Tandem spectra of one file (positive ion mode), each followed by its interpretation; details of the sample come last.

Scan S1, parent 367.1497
144.0806 (19)(C10H10N+) 156.0807 (16)(C11H10N+) 188.0704 (49)(C11H10NO2+) 202.0860 (15)(C12H12NO2+) 229.0970 (100)(C13H13N2O2+) 258.1122 (26)(C15H16NO3+) 276.1228 (32)(C15H18NO4+) 331.1284 (22)(C17H19N2O5+) 332.1125 (73)(C17H18NO6+) 349.1392 (41)(C17H21N2O6+)
ID: [M+H]+ of C17H22N2O7; probably 1-beta-D-Glucopyranosyl-L-tryptophan, NC(Cc1cn(C2OC(CO)C(O)C(O)C2O)c2ccccc12)C(=O)O or a near isomer. Retention time: 0.9 min.
Structure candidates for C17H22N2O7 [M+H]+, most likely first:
Tryptophan 2-C-mannoside, NC(Cc1c(C2OC(CO)C(O)C(O)C2O)[nH]c2ccccc12)C(=O)O, p=0.30
1-beta-D-Glucopyranosyl-L-tryptophan, NC(Cc1cn(C2OC(CO)C(O)C(O)C2O)c2ccccc12)C(=O)O, p=0.22
O=C(O)C1Cc2c([nH]c3ccccc23)C(C(O)C(O)C(O)C(O)CO)N1, p=0.03
not listed, p=0.45

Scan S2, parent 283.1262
133.0857 (4)(C6H13O3+) 152.0317 (100)(C5H7NNaO3+) 154.0837 (80)(C6H13NNaO2+) 170.0422 (21)(C5H9NNaO4+) 238.1048 (10)(C10H17NNaO4+) 239.1486 (5) 247.1050 (11) 265.1156 (48)(C11H18N2NaO4+) 266.0994 (7)(C11H17NNaO5+) 283.1262 (96)(precursor)
ID: [M+Na]+ of C11H20N2O5; a weak lead is gamma-Glutamylleucine, CC(C)CC(NC(=O)CCC(N)C(=O)O)C(=O)O or something close to it. Retention time: 1.0 min.
Structure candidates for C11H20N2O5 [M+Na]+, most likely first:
gamma-Glutamylleucine, CC(C)CC(NC(=O)CCC(N)C(=O)O)C(=O)O, p=0.15
gamma-Glu-Ile, CCC(C)C(NC(=O)CCC(N)C(=O)O)C(=O)O, p=0.05
not listed, p=0.80

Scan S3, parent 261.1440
130.0497 (17)(C5H8NO3+) 132.1017 (100)(C6H14NO2+) 133.1050 (3) 198.1122 (25)(C10H16NO3+) 244.1177 (29)(C11H18NO5+) 261.1442 (21)(precursor)
ID: [M+H]+ of C11H20N2O5; a weak lead is gamma-Glutamylleucine, CC(C)CC(NC(=O)CCC(N)C(=O)O)C(=O)O or something close to it. Likely class: Carboxylic acids and derivatives. Retention time: 1.1 min.
Structure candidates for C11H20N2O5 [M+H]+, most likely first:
gamma-Glutamylleucine, CC(C)CC(NC(=O)CCC(N)C(=O)O)C(=O)O, p=0.67
gamma-Glu-Ile, CCC(C)C(NC(=O)CCC(N)C(=O)O)C(=O)O, p=0.09
not listed, p=0.24

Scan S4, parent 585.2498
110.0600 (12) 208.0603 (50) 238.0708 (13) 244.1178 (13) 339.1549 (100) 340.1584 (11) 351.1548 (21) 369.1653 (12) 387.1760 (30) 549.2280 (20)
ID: Ion C23H41N2O15+, likely [M+H]+ of C23H40N2O15; structure open. Retention time: 1.2 min.

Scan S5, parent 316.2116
159.0650 (5)(C7H11O4+) 176.0916 (18)(C7H14NO4+) 184.1694 (1) 216.1229 (66)(C10H18NO4+) 217.1263 (4) 260.1485 (2) 316.2117 (100)(precursor)
ID: Tentatively COC(=O)CCC(=O)OCCN1C(C)(C)CC(O)CC1(C)C (C16H29NO5, [M+H]+). Retention time: 1.4 min.
Structure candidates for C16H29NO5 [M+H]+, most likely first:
COC(=O)CCC(=O)OCCN1C(C)(C)CC(O)CC1(C)C, p=0.64
C=C(CC(=O)OC)OOCCN1C(C)(C)CC(O)CC1(C)C, p=0.06
COC(=O)CCC(=O)OCCN1C(C)(C)CCC(O)C1(C)C, p=0.03
not listed, p=0.27

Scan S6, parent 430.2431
115.0389 (3) 123.1167 (15)(C9H15+) 159.0650 (5)(C7H11O4+ (piece *CCOC(=O)CCC(=O)OC)) 176.0915 (5)(C7H14NO4+) 216.1228 (100)(C10H18NO4+) 217.1263 (5) 242.1383 (4) 430.2430 (31)(precursor)
ID: [M+H]+ of C21H35NO8, probably COC(=O)CCC(=O)OCCN1C(C)(C)CC(OC(=O)CCC(=O)OC)CC1(C)C. Retention time: 3.0 min.
Structure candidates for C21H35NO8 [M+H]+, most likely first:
COC(=O)CCC(=O)OCCN1C(C)(C)CC(OC(=O)CCC(=O)OC)CC1(C)C, p=0.77
not listed, p=0.23

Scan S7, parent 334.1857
101.0597 (78)(C5H9O2+) 109.0648 (40)(C7H9O+) 111.0441 (21)(C6H7O2+) 111.0805 (46)(C7H11O+) 113.0597 (100)(C6H9O2+) 115.0753 (48)(C6H11O2+) 123.0803 (33)(C8H11O+) 131.0702 (43)(C6H11O3+) 149.0598 (39)(C9H9O2+) 169.0858 (33)(C9H13O3+)
ID: Ion C15H28NO7+, likely [M+NH4]+ of C15H24O7; structure open. Retention time: 4.5 min.

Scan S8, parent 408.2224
101.0597 (85)(C5H9O2+) 109.0648 (59)(C7H9O+) 111.0441 (31)(C6H7O2+) 111.0805 (39)(C7H11O+) 113.0597 (100)(C6H9O2+) 115.0753 (86)(C6H11O2+) 123.0803 (47)(C8H11O+) 131.0703 (53)(C6H11O3+) 145.0494 (23)(C6H9O4+) 169.0857 (36)(C9H13O3+)
ID: Ion C18H34NO9+, likely [M+NH4]+ of C18H30O9; structure open. Retention time: 4.7 min.

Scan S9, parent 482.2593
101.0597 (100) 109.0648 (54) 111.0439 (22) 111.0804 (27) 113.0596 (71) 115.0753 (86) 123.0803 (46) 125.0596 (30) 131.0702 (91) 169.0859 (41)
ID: Ranked ion formulas (unconfirmed): C21H40NO11+, score 0.86. The first would be C21H36O11 as [M+NH4]+. Assuming C21H40NO11+: peaks explained: 169.0859 C9H13O3+, 131.0702 C6H11O3+, 125.0596 C7H9O2+, 123.0803 C8H11O+, 115.0753 C6H11O2+, 113.0596 C6H9O2+, 111.0804 C7H11O+, 111.0439 C6H7O2+, 109.0648 C7H9O+, 101.0597 C5H9O2+. Retention time: 4.9 min.

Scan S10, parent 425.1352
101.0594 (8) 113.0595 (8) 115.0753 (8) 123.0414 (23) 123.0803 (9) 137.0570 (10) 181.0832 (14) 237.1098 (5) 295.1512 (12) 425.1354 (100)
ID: Ranked ion formulas (unconfirmed): C17H26N2NaO7S+, score 0.19. Retention time: 5.9 min.

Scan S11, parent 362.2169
101.0597 (78)(C5H9O2+) 109.0648 (26)(C7H9O+) 109.1011 (18)(C8H13+) 111.0803 (81)(C7H11O+) 113.0596 (100)(C6H9O2+) 115.0753 (36)(C6H11O2+) 123.0803 (82)(C8H11O+) 131.0702 (25)(C6H11O3+) 157.0857 (32)(C8H13O3+) 169.0858 (20)(C9H13O3+)
ID: Ion C17H32NO7+, likely [M+NH4]+ of C17H28O7; structure open. Retention time: 6.1 min.

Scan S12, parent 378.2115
101.0597 (63)(C5H9O2+) 111.0803 (58)(C7H11O+) 113.0596 (72)(C6H9O2+) 115.0753 (100)(C6H11O2+) 123.0802 (51)(C8H11O+) 131.0702 (29)(C6H11O3+) 137.0960 (27)(C9H13O+) 141.0908 (81)(C8H13O2+) 142.0987 (40) 378.2123 (26)(precursor)
ID: Best ion formula, uncertain: C17H32NO8+. Retention time: 6.4 min.

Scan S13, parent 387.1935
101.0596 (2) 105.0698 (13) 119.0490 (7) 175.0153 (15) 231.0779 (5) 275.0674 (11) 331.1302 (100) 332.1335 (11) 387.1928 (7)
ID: Precursor loses C4H8 to 331.1302. Fragments with one fitting formula: 105.0698 C8H9+. Ranked ion formulas (unconfirmed): C19H32O6P+, score 0.34. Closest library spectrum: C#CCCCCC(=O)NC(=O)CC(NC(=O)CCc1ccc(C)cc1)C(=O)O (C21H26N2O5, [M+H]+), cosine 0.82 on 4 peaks; too weak to name it. Retention time: 6.4 min.

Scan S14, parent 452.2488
101.0597 (41)(C5H9O2+) 107.0854 (16)(C8H11+) 109.0648 (30)(C7H9O+) 111.0804 (48)(C7H11O+) 113.0596 (100)(C6H9O2+) 115.0754 (36)(C6H11O2+) 123.0803 (52)(C8H11O+) 131.0701 (47)(C6H11O3+) 139.0750 (15)(C8H11O2+) 141.0909 (41)(C8H13O2+)
ID: Best ion formula, uncertain: C20H38NO10+. Retention time: 6.6 min.

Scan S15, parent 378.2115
101.0596 (79)(C5H9O2+) 111.0804 (67)(C7H11O+) 113.0596 (100)(C6H9O2+) 115.0753 (96)(C6H11O2+) 123.0804 (87)(C8H11O+) 131.0702 (50)(C6H11O3+) 137.0960 (30)(C9H13O+) 141.0909 (88)(C8H13O2+) 142.0987 (35) 378.2117 (49)(precursor)
ID: Best ion formula, uncertain: C17H32NO8+. Retention time: 6.8 min.

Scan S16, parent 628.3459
140.0704 (10)(C7H10NO2+) 152.0705 (11)(C8H10NO2+) 188.0914 (17)(C8H14NO4+) 220.0367 (13)(C7H11NO5P+) 325.2733 (100)(C20H37O3+) 326.2766 (13) 526.2919 (33)(C27H45NO7P+) 544.3027 (20)(C27H47NO8P+) 555.0940 (10) 611.1561 (19)
ID: Ion C28H55NO12P+, likely [M+H]+ of C28H54NO12P; structure open. Likely class: Glycerophospholipids. Retention time: 6.9 min.

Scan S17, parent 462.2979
101.0595 (30)(C5H9O2+) 111.0805 (29)(C7H11O+) 113.0596 (38)(C6H9O2+) 115.0752 (23)(C6H11O2+) 123.0803 (79)(C8H11O+) 125.0596 (21)(C7H9O2+) 137.0959 (25)(C9H13O+) 141.0908 (19)(C8H13O2+) 169.0857 (23)(C9H13O3+) 421.1741 (100)
ID: Best ion formula, uncertain: C23H45NO6P+. Another ion of the same compound would help confirm this. Retention time: 7.4 min.

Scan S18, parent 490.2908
113.0596 (2) 120.9661 (3) 123.0804 (3) 164.0082 (2) 327.2893 (10)(C20H39O3+) 429.2374 (22)(C20H39NaO6P+) 430.2404 (2) 447.2480 (100)(C20H41NaO7P+) 448.2513 (12) 490.2902 (8)(precursor)
ID: Tentatively the lipid LPE 17:0 (C22H46NO7P, [M+Na]+). Retention time: 7.4 min.

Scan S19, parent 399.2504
101.0959 (11)(C6H13O+ (piece *CCOCCCC)) 109.1011 (7)(C8H13+) 113.0596 (9)(C6H9O2+) 119.0855 (37)(C9H11+) 123.0416 (9) 123.0802 (11)(C8H11O+) 143.0102 (17)(C2H8O5P+) 199.0728 (100)(C6H16O5P+) 296.2946 (57) 299.1615 (14)(C12H28O6P+ (piece *OP(=O)(OCCOCCCC)OCCOCCCC))
ID: [M+H]+ of C18H39O7P, probably Tri(butoxyethyl)phosphate, CCCCOCCOP(=O)(OCCOCCCC)OCCOCCCC. Likely class: Organic phosphoric acids and derivatives. Retention time: 7.5 min.
Structure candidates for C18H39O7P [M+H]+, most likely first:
Tri(butoxyethyl)phosphate, CCCCOCCOP(=O)(OCCOCCCC)OCCOCCCC, p=0.87
not listed, p=0.13

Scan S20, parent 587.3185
109.1011 (2) 155.0102 (20)(C3H8O5P+) 317.0629 (2) 327.2891 (100)(C20H39O3+) 328.2925 (13)
ID: Tentatively the lipid LPI 17:0 (C26H51O12P, [M+H]+). Retention time: 7.5 min.

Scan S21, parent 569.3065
101.0597 (10)(C5H9O2+) 109.1010 (10)(C8H13+) 113.0597 (11)(C6H9O2+) 123.0415 (13) 123.0803 (18)(C8H11O+) 123.1166 (11)(C9H15+) 155.0103 (100)(C3H8O5P+) 209.0782 (11) 327.2891 (94)(C20H39O3+) 328.2924 (15)
ID: Tentatively the lipid LPI 17:0 (C26H51O12P, [M+H-H2O]+). Retention time: 7.5 min.

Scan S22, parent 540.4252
123.1167 (19)(C9H15+) 283.2628 (11)(C18H35O2+) 300.2896 (4) 340.3208 (100)(C21H42NO2+) 341.3242 (13) 366.3364 (4) 540.4249 (36)(precursor)
ID: Ion C31H58NO6+, likely [M+H]+ of C31H57NO6; structure open. Retention time: 7.6 min.
Structure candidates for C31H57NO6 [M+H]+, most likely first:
CCCCCCCCCCCCCCCC(=O)OCCN1C(C)(C)CC(OC(=O)CCC(=O)O)CC1(C)C (in silico), p=0.23
not listed, p=0.77

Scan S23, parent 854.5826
121.0647 (12)(C8H9O+) 131.0701 (18)(C6H11O3+) 133.0858 (100)(C6H13O3+) 147.0804 (15)(C10H11O+) 165.0912 (9)(C10H13O2+) 175.0963 (12)(C8H15O4+) 177.1120 (23)(C8H17O4+) 191.1063 (10)(C12H15O2+) 247.2056 (38)(C17H27O+) 291.2318 (43)(C19H31O2+)
ID: [M+NH4]+ of C43H80O15; a weak lead is CCCCCCCCCc1ccc(OCCOCCOCCOCCOCCOCCOCCOCCOCCOCCOCCOCCOCCOCCO)cc1 or something close to it. Retention time: 7.6 min.
Structure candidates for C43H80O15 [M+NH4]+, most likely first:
CCCCCCCCCc1ccc(OCCOCCOCCOCCOCCOCCOCCOCCOCCOCCOCCOCCOCCOCCO)cc1, p=0.23
CCC(C)CCC(CC)c1ccc(OCCOCCOCCOCCOCCOCCOCCOCCOCCOCCOCCOCCOCCOCCO)cc1, p=0.04
CCCCCCC(C)(C)c1ccc(OCCOCCOCCOCCOCCOCCOCCOCCOCCOCCOCCOCCOCCOCCO)cc1, p=0.03
not listed, p=0.70

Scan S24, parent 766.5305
121.0648 (11)(C8H9O+) 131.0703 (15)(C6H11O3+) 133.0859 (100)(C6H13O3+) 147.0804 (10)(C10H11O+) 165.0910 (13)(C10H13O2+) 175.0964 (8)(C8H15O4+) 177.1121 (23)(C8H17O4+) 247.2056 (34)(C17H27O+) 291.2318 (55)(C19H31O2+) 292.2348 (7)
ID: [M+NH4]+ of C39H72O13; a weak lead is CCCCCCCCCc1ccc(OCCOCCOCCOCCOCCOCCOCCOCCOCCOCCOCCOCCO)cc1 or something close to it. Retention time: 7.6 min.
Structure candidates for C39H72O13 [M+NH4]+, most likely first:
CCCCCCCCCc1ccc(OCCOCCOCCOCCOCCOCCOCCOCCOCCOCCOCCOCCO)cc1, p=0.36
CCC(C)CCC(CC)c1ccc(OCCOCCOCCOCCOCCOCCOCCOCCOCCOCCOCCOCCO)cc1, p=0.04
CCCCCCC(C)(C)c1ccc(OCCOCCOCCOCCOCCOCCOCCOCCOCCOCCOCCOCCO)cc1, p=0.03
not listed, p=0.57

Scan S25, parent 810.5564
121.0648 (11)(C8H9O+) 131.0703 (14)(C6H11O3+) 133.0859 (100)(C6H13O3+) 147.0805 (9)(C10H11O+) 165.0910 (11)(C10H13O2+) 175.0966 (8)(C8H15O4+) 177.1121 (20)(C8H17O4+) 247.2056 (32)(C17H27O+) 291.2317 (53)(C19H31O2+) 551.5026 (17)(C35H67O4+)
ID: [M+NH4]+ of C41H76O14; a weak lead is CCCCCCCCCc1ccc(OCCOCCOCCOCCOCCOCCOCCOCCOCCOCCOCCOCCOCCO)cc1 or something close to it. Retention time: 7.6 min.
Structure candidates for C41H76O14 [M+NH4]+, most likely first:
CCCCCCCCCc1ccc(OCCOCCOCCOCCOCCOCCOCCOCCOCCOCCOCCOCCOCCO)cc1, p=0.38
CCC(C)CCC(CC)c1ccc(OCCOCCOCCOCCOCCOCCOCCOCCOCCOCCOCCOCCOCCO)cc1, p=0.06
CCCCCCC(C)(C)c1ccc(OCCOCCOCCOCCOCCOCCOCCOCCOCCOCCOCCOCCOCCO)cc1, p=0.05
CCCCCC(C)(CC)c1ccc(OCCOCCOCCOCCOCCOCCOCCOCCOCCOCCOCCOCCOCCO)cc1, p=0.04
not listed, p=0.47

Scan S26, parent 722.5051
121.0647 (9)(C8H9O+) 131.0702 (15)(C6H11O3+) 133.0858 (100)(C6H13O3+) 147.0804 (11)(C10H11O+) 165.0910 (14)(C10H13O2+) 177.1120 (24)(C8H17O4+) 247.2055 (31)(C17H27O+) 291.2317 (61)(C19H31O2+) 580.5009 (16) 581.5042 (8)
ID: [M+NH4]+ of C37H68O12; a weak lead is CCCCCCCCCc1ccc(OCCOCCOCCOCCOCCOCCOCCOCCOCCOCCOCCO)cc1 or something close to it. Retention time: 7.6 min.
Structure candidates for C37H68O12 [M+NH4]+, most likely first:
CCCCCCCCCc1ccc(OCCOCCOCCOCCOCCOCCOCCOCCOCCOCCOCCO)cc1, p=0.39
CCCCCCC(C)(C)c1ccc(OCCOCCOCCOCCOCCOCCOCCOCCOCCOCCOCCO)cc1, p=0.05
CCC(C)CCC(CC)c1ccc(OCCOCCOCCOCCOCCOCCOCCOCCOCCOCCOCCO)cc1, p=0.05
CCCCCC(C)(CC)c1ccc(OCCOCCOCCOCCOCCOCCOCCOCCOCCOCCOCCO)cc1, p=0.04
not listed, p=0.47

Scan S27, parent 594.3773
109.1012 (14)(C8H13+) 113.0597 (3) 123.0803 (3) 155.1066 (8)(C9H15O2+) 173.1172 (8)(C9H17O3+) 180.1381 (3) 352.1524 (5)(C14H27NO7P+) 453.3572 (100)(C27H49O5+) 454.3607 (16) 576.3659 (3)
ID: Best ion formula, uncertain: C29H57NO9P+. Retention time: 7.6 min.

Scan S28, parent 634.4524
121.0647 (14)(C8H9O+) 131.0702 (10)(C6H11O3+) 133.0858 (100)(C6H13O3+) 147.0803 (8)(C10H11O+) 165.0910 (21)(C10H13O2+) 177.1121 (22)(C8H17O4+) 191.1065 (7)(C12H15O2+) 209.1171 (11)(C12H17O3+) 247.2055 (34)(C17H27O+) 291.2317 (64)(C19H31O2+)
ID: Tentatively Nonoxynol-9, CCCCCCCCCc1ccc(OCCOCCOCCOCCOCCOCCOCCOCCOCCO)cc1 (C33H60O10, [M+NH4]+). Likely class: Phenol ethers. Retention time: 7.7 min.
Structure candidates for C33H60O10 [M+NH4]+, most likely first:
Nonoxynol-9, CCCCCCCCCc1ccc(OCCOCCOCCOCCOCCOCCOCCOCCOCCO)cc1, p=0.52
CCC(C)CCC(CC)c1ccc(OCCOCCOCCOCCOCCOCCOCCOCCOCCO)cc1, p=0.07
CCC(C)CC(C)(CC)c1ccc(OCCOCCOCCOCCOCCOCCOCCOCCOCCO)cc1, p=0.06
CCCCCCC(C)(C)c1ccc(OCCOCCOCCOCCOCCOCCOCCOCCOCCO)cc1, p=0.05
not listed, p=0.30

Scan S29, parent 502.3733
121.0647 (34)(C8H9O+) 123.0802 (11)(C8H11O+) 133.0858 (100) 165.0909 (65)(C10H13O2+) 177.1120 (29) 209.1169 (28)(C12H17O3+) 247.2055 (26)(C17H27O+) 291.2316 (54) 359.2061 (57)(C18H31O7+) 485.3468 (11)(C27H49O7+)
ID: [M+NH4]+ of C27H48O7; a weak lead is CCCCCCCCCc1ccc(OCCOCCOCCOCCOCCOCCO)cc1 or something close to it. Retention time: 7.7 min.
Structure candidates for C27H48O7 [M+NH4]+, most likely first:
CCCCCCCCCc1ccc(OCCOCCOCCOCCOCCOCCO)cc1, p=0.37
CCCCCCC(C)(C)c1ccc(OCCOCCOCCOCCOCCOCCO)cc1, p=0.29
CCC(C)CCC(CC)c1ccc(OCCOCCOCCOCCOCCOCCO)cc1, p=0.04
not listed, p=0.30

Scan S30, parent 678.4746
121.0647 (12)(C8H9O+) 131.0701 (11)(C6H11O3+) 133.0858 (97)(C6H13O3+) 147.0802 (13)(C10H11O+) 165.0909 (16)(C10H13O2+) 177.1119 (24)(C8H17O4+) 247.2054 (26)(C17H27O+) 291.2316 (58)(C19H31O2+) 537.4870 (100)(C34H65O4+) 538.4901 (22)
ID: [M+NH4]+ of C35H64O11; a weak lead is CCCCCCCCCc1ccc(OCCOCCOCCOCCOCCOCCOCCOCCOCCOCCO)cc1 or something close to it. Retention time: 7.7 min.
Structure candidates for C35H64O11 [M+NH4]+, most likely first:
CCCCCCCCCc1ccc(OCCOCCOCCOCCOCCOCCOCCOCCOCCOCCO)cc1, p=0.20
CCCCCC(C)(CC)c1ccc(OCCOCCOCCOCCOCCOCCOCCOCCOCCOCCO)cc1, p=0.03
not listed, p=0.77

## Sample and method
Sample origin: Streptomyces sp.
MS platform: Q Exactive
Study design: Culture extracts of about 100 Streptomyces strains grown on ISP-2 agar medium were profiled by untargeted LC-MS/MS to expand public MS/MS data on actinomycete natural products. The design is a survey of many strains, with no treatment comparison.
Medium: ISP-2 agar
Method: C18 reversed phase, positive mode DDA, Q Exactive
Extract: methanol
Material: culture extract
Time: 14 days
Data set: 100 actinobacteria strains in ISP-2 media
